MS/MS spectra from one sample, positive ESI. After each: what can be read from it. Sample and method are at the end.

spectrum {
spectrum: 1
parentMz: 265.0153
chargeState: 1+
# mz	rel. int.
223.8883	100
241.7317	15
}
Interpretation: Reads as inorganic or metal-containing ion. This scan alone may not settle the call. RT 607 s. CE 35.

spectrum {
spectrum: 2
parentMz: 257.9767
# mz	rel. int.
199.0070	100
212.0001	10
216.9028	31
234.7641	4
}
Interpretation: Reads as inorganic or metal-containing ion. This scan alone may not settle the call. RT 610 s. CE 35.

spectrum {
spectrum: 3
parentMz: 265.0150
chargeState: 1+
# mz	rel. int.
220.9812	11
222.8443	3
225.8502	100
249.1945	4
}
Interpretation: Reads as inorganic or metal-containing ion. This scan alone may not settle the call. RT 611 s. CE 35.

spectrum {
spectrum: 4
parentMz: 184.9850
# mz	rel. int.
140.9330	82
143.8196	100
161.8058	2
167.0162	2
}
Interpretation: Reads as inorganic or metal-containing ion. The spectrum may be mixed. RT 623 s. CE 35.

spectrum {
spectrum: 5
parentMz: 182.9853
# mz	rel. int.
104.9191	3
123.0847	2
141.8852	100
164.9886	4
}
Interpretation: Reads as inorganic or metal-containing ion. RT 624 s. CE 35.

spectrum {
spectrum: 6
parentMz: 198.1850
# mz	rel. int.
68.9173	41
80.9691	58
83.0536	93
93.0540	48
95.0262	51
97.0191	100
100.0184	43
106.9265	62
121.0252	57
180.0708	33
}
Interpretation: Ion formula probably C12H24NO+. This scan alone may not settle the call. Much of the strong signal is not assigned to this ion. RT 627 s. CE 35.

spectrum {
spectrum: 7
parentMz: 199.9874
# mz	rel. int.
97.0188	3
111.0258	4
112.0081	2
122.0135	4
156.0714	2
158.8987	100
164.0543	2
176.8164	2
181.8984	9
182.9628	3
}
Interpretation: Reads as inorganic or metal-containing ion. This scan alone may not settle the call. RT 632 s. CE 35.

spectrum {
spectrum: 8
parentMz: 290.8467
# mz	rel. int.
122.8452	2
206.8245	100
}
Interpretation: Reads as inorganic or metal-containing ion. This scan alone may not settle the call. RT 635 s. CE 35.

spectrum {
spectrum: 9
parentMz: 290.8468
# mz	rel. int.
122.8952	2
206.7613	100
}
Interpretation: Reads as inorganic or metal-containing ion. This scan alone may not settle the call. RT 637 s. CE 35.

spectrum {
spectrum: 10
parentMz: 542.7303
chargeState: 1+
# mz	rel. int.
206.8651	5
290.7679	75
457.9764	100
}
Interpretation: Reads as inorganic or metal-containing ion. RT 637 s. CE 35.

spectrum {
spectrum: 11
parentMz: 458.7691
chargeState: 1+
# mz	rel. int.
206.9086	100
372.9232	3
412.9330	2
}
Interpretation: Reads as inorganic or metal-containing ion. RT 638 s. CE 35.

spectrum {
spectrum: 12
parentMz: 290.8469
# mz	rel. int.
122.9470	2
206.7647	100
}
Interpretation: Reads as inorganic or metal-containing ion. This scan alone may not settle the call. RT 639 s. CE 35.

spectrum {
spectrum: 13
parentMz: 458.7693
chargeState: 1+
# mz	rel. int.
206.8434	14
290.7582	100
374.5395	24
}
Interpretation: Reads as inorganic or metal-containing ion. This scan alone may not settle the call. RT 640 s. CE 35.

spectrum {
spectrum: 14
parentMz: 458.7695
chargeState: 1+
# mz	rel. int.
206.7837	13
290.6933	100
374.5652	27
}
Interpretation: Reads as inorganic or metal-containing ion. This scan alone may not settle the call. RT 641 s. CE 35.

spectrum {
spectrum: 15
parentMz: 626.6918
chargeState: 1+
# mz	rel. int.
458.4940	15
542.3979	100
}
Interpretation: Reads as inorganic or metal-containing ion. This scan alone may not settle the call. RT 641 s. CE 35.

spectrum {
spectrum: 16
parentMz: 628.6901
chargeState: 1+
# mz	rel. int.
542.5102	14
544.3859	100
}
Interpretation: Reads as inorganic or metal-containing ion. This scan alone may not settle the call. RT 642 s. CE 35.

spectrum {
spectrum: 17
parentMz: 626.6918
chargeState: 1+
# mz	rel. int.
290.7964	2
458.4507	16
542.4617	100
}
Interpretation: Reads as inorganic or metal-containing ion. This scan alone may not settle the call. RT 645 s. CE 35.

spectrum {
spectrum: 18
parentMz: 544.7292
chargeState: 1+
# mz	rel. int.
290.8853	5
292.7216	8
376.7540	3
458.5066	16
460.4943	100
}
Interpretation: Reads as inorganic or metal-containing ion. This scan alone may not settle the call. RT 646 s. CE 35.

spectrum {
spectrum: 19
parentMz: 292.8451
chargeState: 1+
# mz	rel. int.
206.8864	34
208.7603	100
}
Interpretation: Reads as inorganic or metal-containing ion. RT 650 s. CE 35.

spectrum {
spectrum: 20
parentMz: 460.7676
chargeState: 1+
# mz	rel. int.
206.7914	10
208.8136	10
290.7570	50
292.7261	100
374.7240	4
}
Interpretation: Reads as inorganic or metal-containing ion. RT 651 s. CE 35.

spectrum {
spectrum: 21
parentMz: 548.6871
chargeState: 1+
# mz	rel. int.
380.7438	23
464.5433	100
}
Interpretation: Reads as inorganic or metal-containing ion. RT 655 s. CE 35.

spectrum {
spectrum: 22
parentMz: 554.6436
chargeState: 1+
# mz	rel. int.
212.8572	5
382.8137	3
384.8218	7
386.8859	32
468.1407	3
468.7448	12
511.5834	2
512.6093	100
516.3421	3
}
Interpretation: Reads as inorganic or metal-containing ion. RT 659 s. CE 35.

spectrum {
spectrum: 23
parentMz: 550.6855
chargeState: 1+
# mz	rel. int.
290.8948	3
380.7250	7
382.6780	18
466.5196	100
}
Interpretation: Reads as inorganic or metal-containing ion. RT 659 s. CE 35.

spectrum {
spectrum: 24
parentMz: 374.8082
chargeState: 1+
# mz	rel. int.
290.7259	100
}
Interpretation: Reads as inorganic or metal-containing ion. This scan alone may not settle the call. RT 662 s. CE 35.

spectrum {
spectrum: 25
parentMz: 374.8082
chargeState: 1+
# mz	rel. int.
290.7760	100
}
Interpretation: Reads as inorganic or metal-containing ion. This scan alone may not settle the call. RT 664 s. CE 35.

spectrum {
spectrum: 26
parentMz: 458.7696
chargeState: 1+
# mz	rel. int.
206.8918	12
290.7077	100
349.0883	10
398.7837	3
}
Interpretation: Reads as inorganic or metal-containing ion. This scan alone may not settle the call. RT 665 s. CE 35.

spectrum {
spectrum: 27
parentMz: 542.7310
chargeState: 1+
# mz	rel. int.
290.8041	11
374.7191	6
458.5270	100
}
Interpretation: Reads as inorganic or metal-containing ion. This scan alone may not settle the call. RT 665 s. CE 35.

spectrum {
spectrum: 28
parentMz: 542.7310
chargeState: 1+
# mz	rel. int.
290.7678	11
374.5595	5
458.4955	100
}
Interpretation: Reads as inorganic or metal-containing ion. This scan alone may not settle the call. RT 667 s. CE 35.

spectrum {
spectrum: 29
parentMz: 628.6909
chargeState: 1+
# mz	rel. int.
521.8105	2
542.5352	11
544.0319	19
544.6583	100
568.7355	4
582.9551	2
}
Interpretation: Reads as inorganic or metal-containing ion. RT 668 s. CE 35.

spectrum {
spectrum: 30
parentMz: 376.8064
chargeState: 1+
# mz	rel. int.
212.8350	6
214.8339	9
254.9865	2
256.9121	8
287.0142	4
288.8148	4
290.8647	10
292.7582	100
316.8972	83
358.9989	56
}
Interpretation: Reads as inorganic or metal-containing ion. RT 670 s. CE 35.

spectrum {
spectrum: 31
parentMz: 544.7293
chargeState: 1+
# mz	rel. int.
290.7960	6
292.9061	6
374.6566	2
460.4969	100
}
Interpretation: Reads as inorganic or metal-containing ion. This scan alone may not settle the call. RT 671 s. CE 35.

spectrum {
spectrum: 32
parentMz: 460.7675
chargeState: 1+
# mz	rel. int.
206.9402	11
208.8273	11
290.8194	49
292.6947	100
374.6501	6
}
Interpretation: Reads as inorganic or metal-containing ion. RT 673 s. CE 35.

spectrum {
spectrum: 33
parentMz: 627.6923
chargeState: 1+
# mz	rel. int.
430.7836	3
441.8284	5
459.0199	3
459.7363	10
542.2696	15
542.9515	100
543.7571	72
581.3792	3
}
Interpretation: Reads as inorganic or metal-containing ion. RT 674 s. CE 35.

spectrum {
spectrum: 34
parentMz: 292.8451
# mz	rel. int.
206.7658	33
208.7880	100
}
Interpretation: Reads as inorganic or metal-containing ion. RT 675 s. CE 35.

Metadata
Listed for the study as a whole: Petroselinum crispum, blank sample
MS platform: LTQ-FT (Thermo Fisher Scientific)
Sample: organism: Petroselinum crispum; tissue: shoot; treatment: greenhouse grown, 15N labeled; cultivar: Paramount
Title: LC-MS analysis of parsley
